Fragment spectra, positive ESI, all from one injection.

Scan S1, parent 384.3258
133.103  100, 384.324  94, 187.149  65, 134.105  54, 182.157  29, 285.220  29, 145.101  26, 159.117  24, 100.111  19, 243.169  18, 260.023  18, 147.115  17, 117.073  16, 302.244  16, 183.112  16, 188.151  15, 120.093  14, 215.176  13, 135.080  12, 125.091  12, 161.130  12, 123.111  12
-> Best ion formula, uncertain: C26H42NO+. Some main peaks are unassigned, so the spectrum may be mixed. RT 455 s.

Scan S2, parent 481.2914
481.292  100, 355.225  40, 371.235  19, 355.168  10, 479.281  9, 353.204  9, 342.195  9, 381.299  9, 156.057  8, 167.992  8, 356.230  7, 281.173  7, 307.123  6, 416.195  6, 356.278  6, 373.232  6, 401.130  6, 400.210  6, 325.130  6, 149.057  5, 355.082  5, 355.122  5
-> Best ion formula, uncertain: C28H42NaO5+. A better scan would help confirm this. RT 428 s.

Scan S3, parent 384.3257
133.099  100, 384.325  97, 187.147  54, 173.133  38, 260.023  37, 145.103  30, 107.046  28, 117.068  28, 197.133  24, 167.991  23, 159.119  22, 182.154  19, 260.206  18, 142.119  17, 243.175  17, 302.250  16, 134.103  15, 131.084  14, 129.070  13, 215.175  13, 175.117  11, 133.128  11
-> Best ion formula, uncertain: C26H42NO+. Some main peaks are unassigned, so the spectrum may be mixed. RT 458 s.

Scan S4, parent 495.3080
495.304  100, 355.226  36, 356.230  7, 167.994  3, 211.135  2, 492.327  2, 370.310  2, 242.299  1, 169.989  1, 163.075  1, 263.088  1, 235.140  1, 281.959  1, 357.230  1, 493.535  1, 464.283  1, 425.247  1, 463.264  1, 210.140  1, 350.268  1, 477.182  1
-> Likely formula C29H44O5 ([M+Na]+, ion C29H44NaO5+). A better scan would help confirm this. RT 477 s.

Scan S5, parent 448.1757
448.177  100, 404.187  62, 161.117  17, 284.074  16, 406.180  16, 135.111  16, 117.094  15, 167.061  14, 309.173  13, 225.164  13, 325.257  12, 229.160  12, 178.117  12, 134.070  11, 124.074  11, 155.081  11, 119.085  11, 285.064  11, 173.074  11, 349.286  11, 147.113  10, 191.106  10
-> Neutral losses: CO2 to 404.187. Fragments with one fitting formula: 119.085 C9H11+. No formula scored well. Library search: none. RT 396 s.

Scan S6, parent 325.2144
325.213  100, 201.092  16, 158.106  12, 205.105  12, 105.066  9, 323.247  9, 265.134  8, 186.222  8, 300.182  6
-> Ion formula C20H30NaO2+; adduct and structure open. This ion alone may not settle the call. RT 419 s.

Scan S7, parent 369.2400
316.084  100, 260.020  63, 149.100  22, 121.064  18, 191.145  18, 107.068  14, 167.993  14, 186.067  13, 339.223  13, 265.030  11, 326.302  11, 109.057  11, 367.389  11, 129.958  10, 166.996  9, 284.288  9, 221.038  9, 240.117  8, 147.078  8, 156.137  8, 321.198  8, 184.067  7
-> Best ion formula, uncertain: C22H34NaO3+. This ion alone may not settle the call. Some main peaks are unassigned, so the spectrum may be mixed. RT 471 s.

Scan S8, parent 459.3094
149.133  100 C11H17+, 315.231  69 C21H31O2+ loss of C7H12O3, 219.209  39 C16H27+, 191.108  32, 163.149  29 C12H19+, 316.237  28, 245.154  26 C16H21O2+, 147.118  23 C11H15+, 95.085  23 C7H11+, 185.131  19 C14H17+, 173.094  16, 177.093  15, 133.099  14, 121.100  13 C9H13+, 150.132  13, 231.136  12 C15H19O2+, 133.063  12 C9H9O+, 145.103  12, 227.146  12, 107.082  11, 159.114  11, 217.155  9
-> Likely formula C28H42O5 ([M+H]+, ion C28H43O5+). RT 440 s.
Structure candidates for C28H42O5 [M+H]+, most likely first: Chaxine B, CC(C)C(C)C=CC(C)C1CCC2C(=CC(=O)OC3(C)CCC(O)CC3=O)C(=O)CCC21C (0.19) | something else (0.81)

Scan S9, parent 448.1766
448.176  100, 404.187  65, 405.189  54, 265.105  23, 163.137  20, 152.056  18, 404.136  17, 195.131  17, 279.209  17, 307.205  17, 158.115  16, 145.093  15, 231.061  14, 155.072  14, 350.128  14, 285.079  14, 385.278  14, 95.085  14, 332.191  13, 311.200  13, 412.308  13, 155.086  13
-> Neutral losses: CO2 to 404.187. Fragments with one fitting formula: 155.086 C12H11+. No formula scored well. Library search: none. RT 395 s.

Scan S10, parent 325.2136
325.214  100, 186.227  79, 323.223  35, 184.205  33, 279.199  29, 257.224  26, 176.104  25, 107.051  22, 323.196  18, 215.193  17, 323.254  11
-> Ion formula C20H30NaO2+; adduct and structure open. This ion alone may not settle the call. Some main peaks are unassigned, so the spectrum may be mixed. RT 415 s.

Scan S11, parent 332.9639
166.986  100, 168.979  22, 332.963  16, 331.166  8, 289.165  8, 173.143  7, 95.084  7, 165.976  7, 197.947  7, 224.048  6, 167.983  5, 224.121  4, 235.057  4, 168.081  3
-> Likely inorganic or metal-containing ion. RT 407 s.

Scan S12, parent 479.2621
156.054  100, 318.162  97, 367.140  60 C17H28NaO3S2+ loss of C8H16, 206.039  38, 97.065  26 C6H9O+, 183.082  26, 157.055  25, 319.165  21, 177.151  21, 210.115  20, 399.810  19, 184.094  18, 293.157  16 C17H25O2S+ loss of C8H19NaOS, 189.010  16, 463.284  16, 260.247  16, 268.984  15, 257.005  15, 477.194  15, 109.101  14 C8H13+, 477.320  14, 135.071  13
-> Likely formula C25H44O3S2 ([M+Na]+, ion C25H44NaO3S2+). This ion alone may not settle the call. RT 411 s.

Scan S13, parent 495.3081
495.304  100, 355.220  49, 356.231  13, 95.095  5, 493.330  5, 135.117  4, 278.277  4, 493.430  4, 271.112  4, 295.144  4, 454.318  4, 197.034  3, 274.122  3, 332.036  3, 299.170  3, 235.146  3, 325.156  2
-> Best ion formula, uncertain: C29H44NaO5+. A better scan would help confirm this. RT 478 s.

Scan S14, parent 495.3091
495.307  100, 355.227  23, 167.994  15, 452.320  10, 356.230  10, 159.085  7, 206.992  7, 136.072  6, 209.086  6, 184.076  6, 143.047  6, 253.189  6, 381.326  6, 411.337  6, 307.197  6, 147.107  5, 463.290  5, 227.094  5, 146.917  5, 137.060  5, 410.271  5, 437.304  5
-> Best ion formula, uncertain: C29H44NaO5+. A better scan would help confirm this. RT 476 s.

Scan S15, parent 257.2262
133.102  100 C10H13+ loss of C9H16, 105.068  30, 187.152  15, 131.086  11 C10H11+ loss of C9H18, 117.067  9, 134.103  8, 147.119  7, 111.116  6 C8H15+ loss of C11H14, 106.076  5, 134.084  4, 147.104  3, 145.087  3, 202.152  3, 239.144  3
-> Best ion formula, uncertain: C19H29+. Possibly formed in the source. RT 421 s.

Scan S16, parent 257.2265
133.102  100 C10H13+ loss of C9H16, 147.121  16, 105.075  12, 134.107  11, 131.084  10 C10H11+ loss of C9H18, 145.103  9, 135.105  7, 106.073  7, 118.077  6, 130.080  5, 187.108  4, 175.144  4, 221.029  4, 247.070  4, 148.118  4, 173.147  4, 245.115  4
-> Best ion formula, uncertain: C19H29+. Possibly formed in the source. RT 422 s.

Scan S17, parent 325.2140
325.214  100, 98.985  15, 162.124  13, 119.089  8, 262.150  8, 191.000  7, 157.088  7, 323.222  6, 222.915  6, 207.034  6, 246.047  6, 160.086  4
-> Ion formula C20H30NaO2+; adduct and structure open. This ion alone may not settle the call. RT 432 s.

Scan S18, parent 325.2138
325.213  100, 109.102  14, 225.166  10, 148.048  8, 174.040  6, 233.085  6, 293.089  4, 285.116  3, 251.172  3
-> Ion formula C20H30NaO2+; adduct and structure open. This ion alone may not settle the call. RT 431 s.

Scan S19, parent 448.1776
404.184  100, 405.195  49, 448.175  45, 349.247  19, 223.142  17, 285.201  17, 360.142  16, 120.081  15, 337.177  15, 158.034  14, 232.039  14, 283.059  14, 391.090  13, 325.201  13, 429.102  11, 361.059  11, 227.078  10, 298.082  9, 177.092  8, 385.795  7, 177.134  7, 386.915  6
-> Fragments with one fitting formula: 120.081 C8H10N+. No formula scored well. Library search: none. RT 393 s.

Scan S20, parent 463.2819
463.282  100 C28H40NaO4+ (precursor), 355.225  39, 356.231  11, 460.316  4, 211.134  4 C12H19O3+, 387.233  3, 100.081  3, 461.305  3, 285.027  2, 253.201  2, 429.276  2, 206.139  2, 206.118  2, 429.234  2, 443.285  2, 365.812  2, 429.338  2, 453.716  2, 355.157  1, 401.264  1, 316.793  1, 419.124  1
-> Best ion formula, uncertain: C28H40NaO4+. A better scan would help confirm this. RT 454 s.
Structure candidates for C28H40O4 [M+Na]+, most likely first: Jiangxienone, CC(C)C(C)C=CC(C)C1CCC2C(=CC(=O)OC3(C)CCC=CC3=O)C(=O)CCC21C (0.26) | something else (0.74)

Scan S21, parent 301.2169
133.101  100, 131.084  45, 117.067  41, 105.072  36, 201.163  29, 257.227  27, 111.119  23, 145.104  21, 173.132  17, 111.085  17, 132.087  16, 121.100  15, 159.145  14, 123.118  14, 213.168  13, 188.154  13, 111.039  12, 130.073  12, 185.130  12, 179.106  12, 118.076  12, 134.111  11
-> Ion formula C20H29O2+; adduct and structure open. Some main peaks are unassigned, so the spectrum may be mixed. RT 414 s.

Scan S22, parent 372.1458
316.084  100 C17H18NOS2+ loss of C4H8, 260.016  59, 372.146  59 C21H26NOS2+ (precursor), 317.088  37, 166.982  19, 191.143  18 C13H19O+ loss of C8H7NS2, 212.187  14, 192.153  14, 164.116  11, 123.078  10, 318.072  10, 208.027  9, 136.082  9, 261.031  9, 355.308  9, 269.221  9, 285.008  9, 193.116  8, 143.084  7 C11H11+, 133.099  6, 197.057  6, 206.163  5
-> Likely formula C21H25NOS2 ([M+H]+, ion C21H26NOS2+). A better scan would help confirm this. RT 455 s.
Structure candidates for C21H25NOS2 [M+H]+, most likely first: CC(C)(C)c1cc(Sc2nc3ccccc3s2)cc(C(C)(C)C)c1O (in silico) (0.15) | CC(C)(C)c1cc(Sc2nc3ccccc3s2)c(O)c(C(C)(C)C)c1 (in silico) (0.03) | something else (0.82)

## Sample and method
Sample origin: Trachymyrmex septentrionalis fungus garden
MS platform: maXis
Preparation in this study: Fungus gardens extracted with dichloromethane:methanol 2:1; UltiMate 3000 UPLC, Kinetex C18 1.7 um 50x2.1 mm column, maXis Q-TOF, ESI positive.
This injection: method: reverse phase C18, ESI positive, maXis Q-TOF; latitude and longitude as deposited: 33.08 N, 81.77 W; material: fungus garden; extract: dichloromethane-methanol 2:1
Project: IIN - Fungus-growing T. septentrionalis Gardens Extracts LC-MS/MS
